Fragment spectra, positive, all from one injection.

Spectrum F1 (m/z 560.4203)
{"m_z": [560.4177,544.3939,543.3853,404.2255,403.2315,349.2731,305.2497,292.2317,291.2307,121.0649], "y": [34,33,100,10,61,16,15,9,40,11], "assignment": ["C30H58NO8+ precursor","","C30H55O8+ (loss of NH3)","C19H34NO8+","C20H35O8+","","","","C19H31O2+","C8H9O+"]}
-> C30H58NO8+; most likely C30H54O8 as [M+NH4]+. No structure assigned. Observed at 26.6 min.

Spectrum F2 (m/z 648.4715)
{"m_z": [648.4656,646.4882,633.4343,632.4397,631.4400,555.3844,492.2866,491.2874,349.2705,305.2496], "y": [100,4,4,22,65,7,6,13,6,6], "assignment": ["C34H66NO10+ precursor","","","C33H62NO10+ (loss of CH4)","C34H63O10+ (loss of NH3)","C31H55O8+ (loss of C3H11NO2)","","C24H43O10+","C22H37O3+","C20H33O2+"]}
-> Tentative composition C34H66NO10+. This scan alone may not settle the call. Observed at 26.4 min.

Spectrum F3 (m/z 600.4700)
{"m_z": [600.4675,587.4212,585.4470,584.4448,583.4407,415.2500,371.2253,302.2701,301.2722,133.0820], "y": [81,6,9,37,100,23,6,6,15,7], "assignment": ["C30H66NO10+ precursor","","","","C30H63O10+ (loss of NH3)","C18H39O10+","C16H35O9+","C17H36NO3+","C18H37O3+",""]}
-> [M+NH4]+ of C30H62O10; probably Polidocanol, CCCCCCCCCCCCOCCOCCOCCOCCOCCOCCOCCOCCOCCO or a near isomer. Likely class: Organooxygen compounds. Observed at 27.0 min.
Ranked candidates for C30H62O10 [M+NH4]+: 0.72 Polidocanol, CCCCCCCCCCCCOCCOCCOCCOCCOCCOCCOCCOCCOCCO | 0.28 not listed

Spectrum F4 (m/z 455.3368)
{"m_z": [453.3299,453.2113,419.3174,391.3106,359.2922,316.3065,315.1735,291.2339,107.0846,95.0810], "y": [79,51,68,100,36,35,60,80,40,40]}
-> Tentative composition C26H47O6+. This ion alone may not settle the call. Much of the strong signal is not assigned to this ion. Observed at 27.1 min.

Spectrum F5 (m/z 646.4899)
{"m_z": [646.4854,644.4826,630.4637,629.4610,495.3638,437.3233,355.2084,331.2667,311.1852,291.2238], "y": [100,19,19,67,42,33,38,18,44,29], "assignment": ["","","","C35H65O9+ (loss of NH3)","","","C19H31O6+","","C17H27O5+",""]}
-> Tentative composition C35H68NO9+. Observed at 29.8 min.

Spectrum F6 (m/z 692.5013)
{"m_z": [692.4940,690.5180,676.4647,675.4687,504.3171,353.2232,277.2178,261.2199,133.0823,121.0643], "y": [100,9,19,34,6,3,3,5,6,7], "assignment": ["C36H70NO11+ precursor","","C35H66NO11+ (loss of CH4)","C36H67O11+ (loss of NH3)","C25H46NO9+","C27H29+","C18H29O2+","C18H29O+","","C8H9O+"]}
-> Tentative composition C36H70NO11+. This scan alone may not settle the call. Observed at 26.2 min.

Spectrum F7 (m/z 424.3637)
{"m_z": [408.3369,407.3350,363.3023,301.2700,133.0852], "y": [14,100,7,7,9], "assignment": ["","C22H47O6+ (loss of NH3)","","",""]}
-> Tentatively Laureth-5, CCCCCCCCCCCCOCCOCCOCCOCCOCCO or a related isomer (C22H46O6, [M+NH4]+). Likely class: Organooxygen compounds. Observed at 27.4 min.
Ranked candidates for C22H46O6 [M+NH4]+: 0.66 Laureth-5, CCCCCCCCCCCCOCCOCCOCCOCCOCCO | 0.04 CC(C)CCCCCCCCCOCCOCCOCCOCCOCCO | 0.03 CCCCCC(C)CCCCCOCCOCCOCCOCCOCCO | 0.03 CCCCCCC(C)CCCCOCCOCCOCCOCCOCCO | 0.24 not listed

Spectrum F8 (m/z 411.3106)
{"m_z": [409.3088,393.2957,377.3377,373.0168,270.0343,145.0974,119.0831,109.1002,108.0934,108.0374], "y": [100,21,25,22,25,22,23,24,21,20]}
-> Tentative composition C24H43O5+. This ion alone may not settle the call. Much of the strong signal is not assigned to this ion. Observed at 27.2 min.

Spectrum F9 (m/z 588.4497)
{"m_z": [588.4410,572.4175,571.4188,495.3620,437.3232,331.2656,311.1834,293.1769,292.2356,291.2314], "y": [48,34,83,20,37,26,77,22,20,100], "assignment": ["C32H62NO8+ precursor","C31H58NO8+ (loss of CH4)","C32H59O8+ (loss of NH3)","C29H51O6+ (loss of C3H11NO2)","","","C17H27O5+","","","C19H31O2+"]}
-> Tentative composition C32H62NO8+. Observed at 29.1 min.

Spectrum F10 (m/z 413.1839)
{"m_z": [413.1855,411.3967,379.3325,355.3633,314.0531,274.0293,273.0281,100.1088], "y": [68,17,5,7,12,15,100,10], "assignment": ["C22H31NaO4P+ precursor","","","","","","C12H11NaO4P+",""]}
-> Tentatively Isodecyl diphenyl phosphate, CC(C)CCCCCCCOP(=O)(Oc1ccccc1)Oc1ccccc1 (C22H31O4P, [M+Na]+). Observed at 29.5 min.
Ranked candidates for C22H31O4P [M+Na]+: 0.60 Isodecyl diphenyl phosphate, CC(C)CCCCCCCOP(=O)(Oc1ccccc1)Oc1ccccc1 | 0.40 not listed

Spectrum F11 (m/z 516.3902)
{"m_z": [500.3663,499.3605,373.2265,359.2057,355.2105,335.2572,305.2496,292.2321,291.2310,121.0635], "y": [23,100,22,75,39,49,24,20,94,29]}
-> C28H54NO7+; most likely C28H50O7 as [M+NH4]+. No structure assigned. Observed at 27.0 min.

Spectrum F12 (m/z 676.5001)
{"m_z": [676.4934,660.4735,659.4653,583.4105,526.3749,525.3708,399.2397,329.3047,291.2312,285.2818], "y": [100,12,27,7,11,24,10,7,20,7], "assignment": ["C36H70NO10+ precursor","","C36H67O10+ (loss of NH3)","","","","","C20H41O3+","C19H31O2+",""]}
-> Tentative composition C36H70NO10+. This scan alone may not settle the call. Observed at 28.5 min.

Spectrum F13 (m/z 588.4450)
{"m_z": [588.4407,572.4178,571.4211,437.3211,355.2106,349.2722,331.2540,311.1867,293.1754,291.2289], "y": [95,37,93,48,67,48,36,100,41,100], "assignment": ["C32H62NO8+ precursor","C31H58NO8+ (loss of CH4)","C32H59O8+ (loss of NH3)","","","","","","C17H25O4+","C19H31O2+"]}
-> Tentative composition C32H62NO8+. This scan alone may not settle the call. Observed at 28.9 min.

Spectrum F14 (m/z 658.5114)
{"m_z": [658.5064,645.4496,642.4819,641.4822,569.4172,461.2812,460.2845,459.2783,443.2701,133.0819], "y": [73,7,6,10,5,7,24,100,8,6], "assignment": ["C33H72NO11+ precursor","","C32H68NO11+ (loss of CH4)","C33H69O11+ (loss of NH3)","C29H61O10+ (loss of C4H11NO)","","","C20H43O11+","",""]}
-> Tentative composition C33H72NO11+. Likely class: Organooxygen compounds. This scan alone may not settle the call. Observed at 28.1 min.
Ranked candidates for C33H68O11 [M+NH4]+: 0.25 C13-Alcohol-10-ethoxylate, CCCCCCCCCCCCCOCCOCCOCCOCCOCCOCCOCCOCCOCCOCCO | 0.03 CC(C)CCCCCCCCCCOCCOCCOCCOCCOCCOCCOCCOCCOCCOCCO | 0.72 not listed

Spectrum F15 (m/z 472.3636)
{"m_z": [456.3367,455.3347,452.4464,437.3234,329.1923,316.1769,315.1809,305.2434,291.2329,105.0646], "y": [10,35,9,6,8,13,100,23,36,6], "assignment": ["","C26H47O6+ (loss of NH3)","","C26H45O5+ (loss of H2O + NH3)","C17H29O6+","C15H26NO6+","C16H27O6+","","",""]}
-> C26H50NO6+; most likely C26H46O6 as [M+NH4]+. No structure assigned. This scan alone may not settle the call. Observed at 26.8 min.

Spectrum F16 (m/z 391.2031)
{"m_z": [292.0688,252.0493,251.0460,153.0678,152.0639,95.0485], "y": [6,19,100,5,12,10], "assignment": ["","","C12H12O4P+","","","C6H7O+"]}
-> Tentatively Isodecyl diphenyl phosphate, CC(C)CCCCCCCOP(=O)(Oc1ccccc1)Oc1ccccc1 (C22H31O4P, [M+H]+). This scan alone may not settle the call. Observed at 29.6 min.
Ranked candidates for C22H31O4P [M+H]+: 0.53 Isodecyl diphenyl phosphate, CC(C)CCCCCCCOP(=O)(Oc1ccccc1)Oc1ccccc1 | 0.08 3,7-dimethyloctyl diphenyl phosphate, CC(C)CCCC(C)CCOP(=O)(Oc1ccccc1)Oc1ccccc1 | 0.04 decyl diphenyl phosphate, CCCCCCCCCCOP(=O)(Oc1ccccc1)Oc1ccccc1 | 0.35 not listed

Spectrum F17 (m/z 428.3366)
{"m_z": [411.3141,335.2585,292.2343,291.2279,285.1693,271.1543,121.0647,105.0692,103.0528,91.0508], "y": [41,23,16,100,97,31,48,23,18,17], "assignment": ["","C21H35O3+ (loss of C3H11NO2)","","","C15H25O5+","C14H23O5+","C8H9O+","C8H9+","C8H7+",""]}
-> C24H46NO5+; most likely C24H42O5 as [M+NH4]+. No structure assigned. Observed at 27.3 min.

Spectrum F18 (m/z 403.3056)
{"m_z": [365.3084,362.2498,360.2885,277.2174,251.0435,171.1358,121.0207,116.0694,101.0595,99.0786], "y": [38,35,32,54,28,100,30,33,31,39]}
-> Tentative composition C22H43O6+. This ion alone may not settle the call. Much of the strong signal is not assigned to this ion. Observed at 29.7 min.

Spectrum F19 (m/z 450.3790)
{"m_z": [448.2399,434.3627,433.3506,281.1631,146.1232,145.1231,119.0743,100.0755], "y": [5,4,12,4,8,100,4,5], "assignment": ["","","C24H49O6+ (loss of NH3)","","","C8H17O2+","","C5H10NO+"]}
-> Tentative composition C24H52NO6+. Observed at 26.9 min.

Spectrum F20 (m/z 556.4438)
{"m_z": [556.4379,541.4204,540.4168,539.4163,495.3860,371.2275,327.2062,301.2712,283.1760,133.0827], "y": [36,7,31,100,8,33,9,19,6,11], "assignment": ["C28H62NO9+ precursor","","","C28H59O9+ (loss of NH3)","C26H55O8+ (loss of C2H7NO)","C16H35O9+","","C18H37O3+","",""]}
-> Tentatively Octaethylene glycol monododecyl ether, CCCCCCCCCCCCOCCOCCOCCOCCOCCOCCOCCOCCO or a related isomer (C28H58O9, [M+NH4]+). Likely class: Organooxygen compounds. Observed at 27.1 min.
Ranked candidates for C28H58O9 [M+NH4]+: 0.69 Octaethylene glycol monododecyl ether, CCCCCCCCCCCCOCCOCCOCCOCCOCCOCCOCCOCCO | 0.31 not listed

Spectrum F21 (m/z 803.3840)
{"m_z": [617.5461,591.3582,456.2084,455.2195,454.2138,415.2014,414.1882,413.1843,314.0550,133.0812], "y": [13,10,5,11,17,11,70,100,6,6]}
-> C44H62NaO8P2+; most likely C22H31O4P as [2M+Na]+. No structure assigned. This ion alone may not settle the call. Observed at 29.5 min.

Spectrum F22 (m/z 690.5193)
{"m_z": [690.5159,674.4938,673.4873,539.3917,481.3525,355.2097,337.1988,335.2581,305.2453,291.2271], "y": [100,18,32,13,37,24,11,14,10,9], "assignment": ["C37H72NO10+ precursor","","C37H69O10+ (loss of NH3)","","","C19H31O6+","C19H29O5+","C21H35O3+","C20H33O2+","C19H31O2+"]}
-> Tentative composition C37H72NO10+. Observed at 29.8 min.

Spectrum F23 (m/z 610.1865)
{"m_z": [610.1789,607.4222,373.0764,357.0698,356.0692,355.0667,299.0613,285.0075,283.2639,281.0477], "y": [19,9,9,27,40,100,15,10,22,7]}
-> Likely siloxane background ion. This scan alone may not settle the call. Observed at 30.0 min.

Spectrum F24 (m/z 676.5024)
{"m_z": [676.4966,660.4786,659.4725,583.4078,526.3858,525.3762,399.2332,335.2632,331.2626,291.2310], "y": [100,10,34,7,9,32,18,6,5,26], "assignment": ["C36H70NO10+ precursor","","C36H67O10+ (loss of NH3)","","","","","","C22H35O2+","C19H31O2+"]}
-> C36H70NO10+; most likely C36H66O10 as [M+NH4]+. No structure assigned. Observed at 28.6 min.

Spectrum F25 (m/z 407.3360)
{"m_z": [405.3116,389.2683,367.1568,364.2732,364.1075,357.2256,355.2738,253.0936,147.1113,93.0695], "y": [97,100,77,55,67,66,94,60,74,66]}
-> Tentative composition C22H47O6+. This ion alone may not settle the call. Much of the strong signal is not assigned to this ion. Observed at 27.4 min.

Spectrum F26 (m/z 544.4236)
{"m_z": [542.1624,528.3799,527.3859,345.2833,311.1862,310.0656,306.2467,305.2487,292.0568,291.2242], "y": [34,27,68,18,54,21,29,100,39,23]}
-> Tentative composition C30H58NO7+. This scan alone may not settle the call. Much of the strong signal is not assigned to this ion. Observed at 29.0 min.

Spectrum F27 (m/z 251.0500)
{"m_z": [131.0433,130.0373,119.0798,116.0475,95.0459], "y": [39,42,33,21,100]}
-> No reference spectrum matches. Tentative formulas, best first: C11H11N2O3S+ (100% of fragment height). Observed at 29.4 min.

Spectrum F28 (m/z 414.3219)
{"m_z": [397.2953,291.2299,272.1560,271.1550,133.0838,121.0631,103.0501], "y": [11,11,13,100,7,26,4], "assignment": ["C23H41O5+ (loss of NH3)","","","C14H23O5+","","C8H9O+",""]}
-> Tentatively CCCCCCC(C)(C)c1ccc(OCCOCCOCCOCCO)cc1 or a related isomer (C23H40O5, [M+NH4]+). Observed at 26.1 min.
Ranked candidates for C23H40O5 [M+NH4]+: 0.41 CCCCCCC(C)(C)c1ccc(OCCOCCOCCOCCO)cc1 | 0.59 not listed

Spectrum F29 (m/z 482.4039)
{"m_z": [480.4294,480.3501,466.3909,465.3763,431.3179,403.3133,355.0745,299.0741,284.1807,283.1755], "y": [11,11,24,87,16,10,8,9,13,100], "assignment": ["","","","C25H53O7+ (loss of NH3)","","","","","","C12H27O7+"]}
-> C25H56NO7+; most likely C25H52O7 as [M+NH4]+. No structure assigned. This scan alone may not settle the call. Observed at 27.8 min.
Ranked candidates for C25H52O7 [M+NH4]+: 0.27 CCCCCCCCCCCCCOCCOCCOCCOCCOCCOCCO | 0.04 CCCCCCCCCCCC(C)OCCOCCOCCOCCOCCOCCO (in silico) | 0.03 CCCCCCC(CCCCC)COCCOCCOCCOCCOCCOCCO | 0.66 not listed

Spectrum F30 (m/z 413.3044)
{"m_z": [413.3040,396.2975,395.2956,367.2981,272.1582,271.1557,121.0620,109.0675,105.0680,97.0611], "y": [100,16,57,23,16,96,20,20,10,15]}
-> Tentative composition C27H41O3+. This spectrum alone may not be enough to confirm it. Observed at 26.5 min.

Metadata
Organism or sample type: Bacteria (unidentified marine isolate)
Mass spectrometer: micrOTOF-Q II
Medium: A1 liquid medium
Insecticidal activity class: C
Method: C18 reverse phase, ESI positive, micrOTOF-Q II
Material: bacterial culture extract
Extract: ethyl acetate
Project: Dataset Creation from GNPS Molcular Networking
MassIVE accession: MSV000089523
